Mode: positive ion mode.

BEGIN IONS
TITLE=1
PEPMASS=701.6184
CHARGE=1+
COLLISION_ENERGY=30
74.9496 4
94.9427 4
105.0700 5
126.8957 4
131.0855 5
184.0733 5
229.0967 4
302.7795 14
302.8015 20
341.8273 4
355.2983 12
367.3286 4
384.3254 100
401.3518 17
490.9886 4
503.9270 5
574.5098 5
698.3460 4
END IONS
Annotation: Unassigned. Eluted at 670 s.

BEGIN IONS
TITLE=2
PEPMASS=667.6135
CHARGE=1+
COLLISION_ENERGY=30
67.9723 6
74.0904 7
105.0702 58 C8H9+
109.1013 6 C8H13+
113.9854 7
116.1070 6 C6H14NO+
117.0700 11 C9H9+
122.0763 6
122.0964 14 C8H12N+
131.0853 20 C10H11+
145.1015 8 C11H13+
199.7663 7
265.7603 7
302.7791 13
302.7996 23
355.2984 12
382.3847 9
384.3261 54 C26H42NO+
386.3414 100
442.4479 7
END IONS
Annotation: Best ion formula, uncertain: C44H79N2O2+. This scan alone may not settle the call. Estimated probability 0.73. Eluted at 657 s.
Chance of each structure for C44H78N2O2 [M+H]+: CCCCCCCCC=CCCCCCCCC(=O)NCc1cccc(CNC(=O)CCCCCCCCCCCCCCCCC)c1 (in silico) (7%) | CCCCCCCCC=CCCCCCCCC(=O)NCc1ccc(CNC(=O)CCCCCCCCCCCCCCCCC)cc1 (in silico) (4%) | other (89%)

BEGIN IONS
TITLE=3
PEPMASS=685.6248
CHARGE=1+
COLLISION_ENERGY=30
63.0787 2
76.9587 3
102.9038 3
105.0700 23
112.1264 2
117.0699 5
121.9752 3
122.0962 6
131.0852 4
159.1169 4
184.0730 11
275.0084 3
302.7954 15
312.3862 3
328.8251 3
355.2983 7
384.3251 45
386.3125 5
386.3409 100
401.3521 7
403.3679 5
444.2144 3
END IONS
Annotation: Best ion formula, uncertain: C44H81N2O3+. Eluted at 662 s.

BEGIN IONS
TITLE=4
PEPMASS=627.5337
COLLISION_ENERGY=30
50.0139 17
51.8999 13
57.0705 33 C4H9+
67.0548 63 C5H7+
69.0704 45 C5H9+
71.0861 32 C5H11+
79.0549 32 C6H7+
81.0703 67 C6H9+
83.0860 64 C6H11+
85.1016 22 C6H13+
91.0546 17 C7H7+
93.0702 85 C7H9+
95.0858 100 C7H11+
97.0649 20 C6H9O+
97.1014 25 C7H13+
107.0857 53 C8H11+
109.1014 57 C8H13+
111.1170 20 C8H15+
115.1504 12
121.1012 53 C9H13+
123.1169 29 C9H15+
131.0856 21 C10H11+
135.1167 58 C10H15+
149.0664 13
149.1324 19 C11H17+
173.1327 23 C13H17+
223.0478 14
302.7963 40
339.2893 55 C21H39O3+
389.9426 17
446.4845 16
530.7784 18
551.9754 15
END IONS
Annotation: Best ion formula, uncertain: C41H71O4+. Eluted at 656 s.

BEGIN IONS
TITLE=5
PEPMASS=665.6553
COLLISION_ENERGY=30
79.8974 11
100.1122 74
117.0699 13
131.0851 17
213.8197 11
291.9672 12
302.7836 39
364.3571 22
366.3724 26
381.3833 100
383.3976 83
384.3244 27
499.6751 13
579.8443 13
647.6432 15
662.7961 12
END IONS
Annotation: No annotation. Eluted at 666 s.

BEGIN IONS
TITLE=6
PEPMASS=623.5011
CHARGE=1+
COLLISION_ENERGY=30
55.0548 14 C4H7+
57.0705 94 C4H9+
65.9145 6
67.0548 86 C5H7+
69.0705 34 C5H9+
71.0861 98 C5H11+
79.0546 46 C6H7+
81.0703 86 C6H9+
83.0496 9 C5H7O+
83.0860 51 C6H11+
85.1016 48 C6H13+
91.0545 77 C7H7+
93.0702 68 C7H9+
95.0858 100 C7H11+
97.1014 26 C7H13+
105.0701 52 C8H9+
107.0858 35 C8H11+
109.1014 47 C8H13+
117.0702 35 C9H9+
119.0854 44 C9H11+
121.1010 20 C9H13+
123.1166 29 C9H15+
129.0699 17 C10H9+
131.0853 48 C10H11+
133.1010 31 C10H13+
135.1166 11 C10H15+
143.0855 15 C11H11+
145.1008 22 C11H13+
147.1160 7
151.0460 7
157.1016 8 C12H13+
159.1164 20 C12H15+
173.1320 10 C13H17+
297.8366 6
302.7979 27
558.9708 8
END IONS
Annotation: Best ion formula, uncertain: C41H67O4+. Eluted at 663 s.

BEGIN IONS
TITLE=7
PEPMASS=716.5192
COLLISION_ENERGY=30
54.0120 12
67.0548 13 C5H7+
69.0703 23 C5H9+
81.0703 21 C6H9+
83.0859 14 C6H11+
89.0599 19
95.0858 26 C7H11+
97.1014 28 C7H13+
109.1010 23 C8H13+
121.1009 25 C9H13+
133.0859 21
135.1164 13 C10H15+
184.0723 12
214.9092 45
237.2210 18 C16H29O+
265.2516 11
516.0034 12
575.5035 100 C37H67O4+ loss of C2H8NO4P
613.3945 12
646.6882 14
END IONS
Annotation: Best ion formula, uncertain: C39H75NO8P+. This scan alone may not settle the call. Estimated probability 0.75. Eluted at 667 s.

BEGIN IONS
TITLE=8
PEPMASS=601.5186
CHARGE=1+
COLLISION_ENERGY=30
55.0550 22 C4H7+
57.0705 86 C4H9+
67.0550 20 C5H7+
69.0704 38 C5H9+
71.0860 73 C5H11+
79.0547 28 C6H7+
81.0703 86 C6H9+
83.0859 38 C6H11+
85.1016 72 C6H13+
91.0545 24 C7H7+
93.0305 21
93.0702 82 C7H9+
95.0858 86 C7H11+
97.1015 22 C7H13+
107.0859 38 C8H11+
109.1013 57 C8H13+
121.1012 37 C9H13+
123.1170 36 C9H15+
131.0855 22 C10H11+
135.1167 20 C10H15+
214.9010 62
228.2002 18
301.7183 21
302.7949 23
313.2727 100
447.9465 19
550.8001 25
END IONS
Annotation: Ion formula C39H69O4+; adduct and structure open. Likely class: Glycerolipids. Estimated probability 0.99. Eluted at 655 s.

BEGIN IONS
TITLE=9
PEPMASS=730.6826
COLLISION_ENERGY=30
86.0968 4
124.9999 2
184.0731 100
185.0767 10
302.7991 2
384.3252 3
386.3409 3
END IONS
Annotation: Ranked ion formulas (unconfirmed): C44H93NO4P+ (score 0.18, explains 78%). The spectrum may be mixed. Eluted at 666 s.

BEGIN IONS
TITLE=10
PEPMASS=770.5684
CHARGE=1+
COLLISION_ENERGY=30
60.0814 2
73.9454 1
86.0969 9 C5H12N+
124.9996 2
162.9554 6
184.0731 100 C5H15NO4P+
209.8384 1
214.8561 4
283.8605 1
302.7891 1
387.9118 1
444.0125 1
620.5394 1
736.6609 1
END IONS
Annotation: Best ion formula, uncertain: C43H81NO8P+. Estimated probability 0.81. Eluted at 671 s.

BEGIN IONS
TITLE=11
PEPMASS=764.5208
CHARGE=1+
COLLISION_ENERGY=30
57.0705 58 C4H9+
67.0548 50 C5H7+
69.0704 21 C5H9+
71.0861 59 C5H11+
79.0547 37 C6H7+
81.0703 56 C6H9+
83.0859 38 C6H11+
85.1016 51 C6H13+
91.0545 63 C7H7+
93.0702 48 C7H9+
95.0859 67 C7H11+
97.1013 20 C7H13+
105.0701 34 C8H9+
107.0856 16 C8H11+
109.1014 48 C8H13+
117.0699 27 C9H9+
119.0857 38 C9H11+
121.1010 21 C9H13+
123.1168 31 C9H15+
129.0696 13 C10H9+
131.0854 54 C10H11+
133.1008 20 C10H13+
135.1164 16 C10H15+
137.1323 15 C10H17+
143.0853 16 C11H11+
145.1009 23 C11H13+
147.1167 13 C11H15+
157.1008 13 C12H13+
159.1167 15 C12H15+
161.1319 13 C12H17+
184.0731 20 C5H15NO4P+
239.2360 19
302.7981 15
313.2731 26
354.2777 19 C17H41NO4P+
623.5020 100
END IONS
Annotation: Ion formula C43H75NO8P+; adduct and structure open. Likely class: Glycerophospholipids. Estimated probability 1.00. Eluted at 664 s.

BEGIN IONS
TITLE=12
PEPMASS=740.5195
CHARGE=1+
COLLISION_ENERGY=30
57.0705 24 C4H9+
67.0547 17 C5H7+
69.0704 9 C5H9+
71.0861 20 C5H11+
79.0548 8 C6H7+
81.0704 25 C6H9+
83.0859 18 C6H11+
85.1016 18 C6H13+
91.0544 12 C7H7+
93.0700 11 C7H9+
95.0858 30 C7H11+
97.1014 11 C7H13+
105.0700 9 C8H9+
107.0855 6 C8H11+
109.1013 20 C8H13+
119.0855 17 C9H11+
121.1011 10 C9H13+
123.1166 15 C9H15+
131.0853 11 C10H11+
133.1008 19 C10H13+
147.1166 5 C11H15+
161.1322 8 C12H17+
184.0732 36 C5H15NO4P+
185.0764 7
185.1317 6
203.1793 18 C15H23+
239.2368 8 C16H31O+
302.7839 13
311.2553 5
313.2729 100
486.9671 5
501.9098 5
599.5021 32
603.1068 4
635.0192 5
702.0533 5
END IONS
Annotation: Ion formula C41H75NO8P+; adduct and structure open. Likely class: Glycerophospholipids. Estimated probability 1.00. Eluted at 670 s.

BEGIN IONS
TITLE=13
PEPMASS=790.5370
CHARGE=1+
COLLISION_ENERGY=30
55.0549 22 C4H7+
57.0706 14 C4H9+
67.0548 60 C5H7+
69.0705 49 C5H9+
79.0547 52 C6H7+
81.0703 85 C6H9+
83.0860 51 C6H11+
91.0546 76 C7H7+
93.0702 59 C7H9+
95.0859 92 C7H11+
97.1015 47 C7H13+
105.0702 38 C8H9+
107.0859 36 C8H11+
109.1014 61 C8H13+
111.1171 34 C8H15+
117.0701 40 C9H9+
119.0857 46 C9H11+
121.1014 53 C9H13+
123.1168 15 C9H15+
129.0699 22 C10H9+
131.0854 61 C10H11+
133.1011 25 C10H13+
135.1167 52 C10H15+
145.1010 34 C11H13+
147.1167 17 C11H15+
149.1326 18 C11H17+
151.1480 12 C11H19+
159.1166 19 C12H15+
161.1324 14 C12H17+
173.1325 14 C13H17+
184.0734 24 C5H15NO4P+
265.2518 37
302.7986 22
339.2887 30
354.2789 16
649.5185 100
END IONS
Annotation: Ion formula C45H77NO8P+; adduct and structure open. Likely class: Glycerophospholipids. Estimated probability 1.00. Eluted at 670 s.

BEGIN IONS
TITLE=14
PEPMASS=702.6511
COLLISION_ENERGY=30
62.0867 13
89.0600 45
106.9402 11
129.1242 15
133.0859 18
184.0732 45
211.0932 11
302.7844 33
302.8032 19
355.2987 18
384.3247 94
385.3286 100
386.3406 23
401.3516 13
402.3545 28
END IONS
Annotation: No annotation. Eluted at 664 s.

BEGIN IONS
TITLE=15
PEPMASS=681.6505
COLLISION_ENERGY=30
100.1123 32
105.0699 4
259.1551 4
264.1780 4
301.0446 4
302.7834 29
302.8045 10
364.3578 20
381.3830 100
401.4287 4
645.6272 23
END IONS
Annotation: Ion formula C42H85N2O4+; adduct and structure open. Eluted at 656 s.

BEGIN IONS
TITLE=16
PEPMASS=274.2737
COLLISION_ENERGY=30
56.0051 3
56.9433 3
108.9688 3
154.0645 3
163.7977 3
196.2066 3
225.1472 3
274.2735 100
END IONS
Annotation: Best ion formula, uncertain: C16H36NO2+. Eluted at 655 s.

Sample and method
Mass spectrometer: Thermo Q Exactive HF-X Orbitrap
Run details: method: data-dependent MS2, positive mode; run type: pooled QC; chromatography: Reversed phase; Thermo Accucore C30 (150 x 2.1mm,2.6um); material: Hep3B Cells
Title: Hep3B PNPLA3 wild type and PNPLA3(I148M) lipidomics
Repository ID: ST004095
